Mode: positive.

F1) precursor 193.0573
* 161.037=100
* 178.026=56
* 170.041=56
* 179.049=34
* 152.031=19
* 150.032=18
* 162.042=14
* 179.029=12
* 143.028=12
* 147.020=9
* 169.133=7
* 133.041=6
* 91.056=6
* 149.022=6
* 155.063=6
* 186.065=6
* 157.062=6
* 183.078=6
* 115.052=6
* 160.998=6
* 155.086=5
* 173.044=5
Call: Likely calcium adduct ion: CaC6H17O2S+. RT 5.5 min.

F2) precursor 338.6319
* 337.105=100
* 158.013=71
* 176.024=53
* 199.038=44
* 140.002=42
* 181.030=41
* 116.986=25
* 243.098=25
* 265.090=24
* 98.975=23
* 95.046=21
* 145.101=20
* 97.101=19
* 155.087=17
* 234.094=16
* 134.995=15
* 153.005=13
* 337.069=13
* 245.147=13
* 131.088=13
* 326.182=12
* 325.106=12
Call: Fragments with one fitting formula: 97.101 C7H13+. No confident formula. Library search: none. RT 5.5 min.

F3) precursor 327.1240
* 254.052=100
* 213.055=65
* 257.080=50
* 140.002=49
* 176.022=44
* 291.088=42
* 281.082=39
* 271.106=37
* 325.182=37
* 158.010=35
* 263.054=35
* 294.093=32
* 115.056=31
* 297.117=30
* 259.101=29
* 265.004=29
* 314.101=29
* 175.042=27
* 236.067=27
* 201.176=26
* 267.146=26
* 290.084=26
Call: Best ion formula, uncertain: C19H19O5+. Some main peaks are unassigned, so the spectrum may be mixed. RT 5.5 min.

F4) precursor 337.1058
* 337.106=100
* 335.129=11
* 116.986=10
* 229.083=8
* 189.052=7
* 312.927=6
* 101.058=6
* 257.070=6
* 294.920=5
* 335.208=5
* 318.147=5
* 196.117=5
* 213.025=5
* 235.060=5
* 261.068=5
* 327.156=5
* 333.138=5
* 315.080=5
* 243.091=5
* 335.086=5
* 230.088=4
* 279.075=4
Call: The ion is C18H18NaO5+. Another ion of the same compound would help confirm this. RT 5.6 min.

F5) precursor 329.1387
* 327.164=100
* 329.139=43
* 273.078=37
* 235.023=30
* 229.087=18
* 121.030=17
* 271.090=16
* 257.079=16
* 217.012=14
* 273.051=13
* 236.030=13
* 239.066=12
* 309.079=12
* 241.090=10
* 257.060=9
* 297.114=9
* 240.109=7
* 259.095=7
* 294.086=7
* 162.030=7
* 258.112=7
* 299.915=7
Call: Best ion formula, uncertain: C19H21O5+. A better scan would help confirm this. Some main peaks are unassigned, so the spectrum may be mixed. RT 5.6 min.

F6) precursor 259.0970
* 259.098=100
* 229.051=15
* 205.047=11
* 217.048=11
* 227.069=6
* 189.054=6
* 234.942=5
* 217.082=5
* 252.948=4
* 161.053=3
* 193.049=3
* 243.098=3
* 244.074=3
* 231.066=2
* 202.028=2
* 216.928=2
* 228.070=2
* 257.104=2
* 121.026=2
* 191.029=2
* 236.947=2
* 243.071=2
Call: Likely formula C15H14O4 ([M+H]+, ion C15H15O4+). RT 5.6 min.

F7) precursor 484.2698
* 467.242=100 "C28H35O6+ (NH3 lost)"
* 377.245=85
* 359.238=69 "C26H31O+ (C2H7NO5 lost)"
* 484.269=62 "C28H38NO6+ precursor"
* 403.225=49
* 421.236=42
* 468.247=40
* 229.087=24 "C14H13O3+"
* 189.055=24 "C11H9O3+"
* 287.178=23
* 261.163=23 "C20H21+"
* 281.118=23 "C18H17O3+"
* 279.176=23 "C20H23O+"
* 262.173=21 "C20H22+•"
* 205.102=19 "C16H13+"
* 378.252=17
* 221.131=17
* 275.181=17 "C21H23+"
* 341.226=17
* 233.132=17 "C18H17+"
* 405.245=16 "C27H33O3+ (CH5NO3 lost)"
* 449.234=16 "C28H33O5+ (H2O + NH3 lost)"
Call: Likely formula C28H34O6 ([M+NH4]+, ion C28H38NO6+). RT 5.6 min.

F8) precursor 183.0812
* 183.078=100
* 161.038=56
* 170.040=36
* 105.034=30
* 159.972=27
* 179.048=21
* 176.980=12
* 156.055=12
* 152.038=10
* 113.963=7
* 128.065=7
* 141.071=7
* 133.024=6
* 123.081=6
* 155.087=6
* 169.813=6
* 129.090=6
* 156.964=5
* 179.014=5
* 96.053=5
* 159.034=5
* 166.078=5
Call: Precursor loses CO to 155.087, CH5N to 152.038, C2H2O to 141.071, C6H6 to 105.034. No confident formula. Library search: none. RT 5.6 min.

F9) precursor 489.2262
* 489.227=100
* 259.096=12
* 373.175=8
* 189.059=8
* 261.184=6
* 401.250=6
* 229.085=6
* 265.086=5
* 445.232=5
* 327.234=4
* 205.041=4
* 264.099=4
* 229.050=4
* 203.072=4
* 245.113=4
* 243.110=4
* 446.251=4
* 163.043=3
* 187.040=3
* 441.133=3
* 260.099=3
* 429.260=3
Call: The ion is C28H34NaO6+. A better scan would help confirm this. RT 5.7 min.

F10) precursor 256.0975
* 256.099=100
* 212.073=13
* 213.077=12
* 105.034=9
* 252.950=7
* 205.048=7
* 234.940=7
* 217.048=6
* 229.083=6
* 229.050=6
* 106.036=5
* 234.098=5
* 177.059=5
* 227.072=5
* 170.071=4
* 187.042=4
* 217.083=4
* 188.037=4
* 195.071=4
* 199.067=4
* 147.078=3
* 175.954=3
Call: Best ion formula, uncertain: C15H14NO3+. RT 5.7 min.

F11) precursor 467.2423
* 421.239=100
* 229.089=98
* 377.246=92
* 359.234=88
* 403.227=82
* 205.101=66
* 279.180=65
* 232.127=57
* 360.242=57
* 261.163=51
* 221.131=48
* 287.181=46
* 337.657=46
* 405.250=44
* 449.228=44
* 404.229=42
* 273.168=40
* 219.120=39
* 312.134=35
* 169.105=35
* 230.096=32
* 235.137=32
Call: Best ion formula, uncertain: C26H36NaO6+. RT 5.7 min.

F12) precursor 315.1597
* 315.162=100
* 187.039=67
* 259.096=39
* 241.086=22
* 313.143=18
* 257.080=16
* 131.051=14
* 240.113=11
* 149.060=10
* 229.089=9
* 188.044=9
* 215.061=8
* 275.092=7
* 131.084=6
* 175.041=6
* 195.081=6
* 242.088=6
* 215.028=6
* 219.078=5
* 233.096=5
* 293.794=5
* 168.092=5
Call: Precursor loses C4H8 to 259.096. Ranked ion formulas (unconfirmed): C19H23O4+, score 0.64. Assuming C19H23O4+: main product ions: 259.096 C15H15O4+, 241.086 C15H13O3+, 233.096 C17H13O+, 195.081 C14H11O+, 187.039 C11H7O3+, 149.060 C9H9O2+. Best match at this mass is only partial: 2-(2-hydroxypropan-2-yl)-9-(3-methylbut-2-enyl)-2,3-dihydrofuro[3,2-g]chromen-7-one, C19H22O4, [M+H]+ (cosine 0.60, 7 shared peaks). RT 5.7 min.

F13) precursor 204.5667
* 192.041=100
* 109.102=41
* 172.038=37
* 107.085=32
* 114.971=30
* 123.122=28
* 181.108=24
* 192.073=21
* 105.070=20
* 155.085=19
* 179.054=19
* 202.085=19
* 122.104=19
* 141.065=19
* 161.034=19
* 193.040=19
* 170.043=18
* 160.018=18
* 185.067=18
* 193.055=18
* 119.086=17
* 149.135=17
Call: No confident formula. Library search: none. RT 5.7 min.

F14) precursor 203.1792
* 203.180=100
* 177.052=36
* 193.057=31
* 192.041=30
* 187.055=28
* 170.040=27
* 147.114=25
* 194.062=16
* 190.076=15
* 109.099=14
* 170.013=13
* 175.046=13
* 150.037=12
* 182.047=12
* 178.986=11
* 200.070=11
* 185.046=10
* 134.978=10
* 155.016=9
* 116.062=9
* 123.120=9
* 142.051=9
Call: Best ion formula, uncertain: C15H23+. A better scan would help confirm this. Some main peaks are unassigned, so the spectrum may be mixed. RT 5.7 min.

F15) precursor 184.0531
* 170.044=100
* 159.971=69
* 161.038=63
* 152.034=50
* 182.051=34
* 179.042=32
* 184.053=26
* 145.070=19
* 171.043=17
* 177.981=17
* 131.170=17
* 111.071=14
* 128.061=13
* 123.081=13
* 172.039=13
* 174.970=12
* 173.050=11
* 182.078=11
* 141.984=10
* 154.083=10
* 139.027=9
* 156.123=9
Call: Fragments with one fitting formula: 123.081 C8H11O+. No confident formula. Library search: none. RT 5.7 min.

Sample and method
Sample origin: Citrus sinensis
MS platform: maXis 4G
Preparation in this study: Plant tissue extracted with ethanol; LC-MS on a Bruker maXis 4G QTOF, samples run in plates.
Material: Roots
Health: Sick
Strain: Parson Brown
Genotype: rootstock: Sour Orange
Hlb disease rating: 4
Data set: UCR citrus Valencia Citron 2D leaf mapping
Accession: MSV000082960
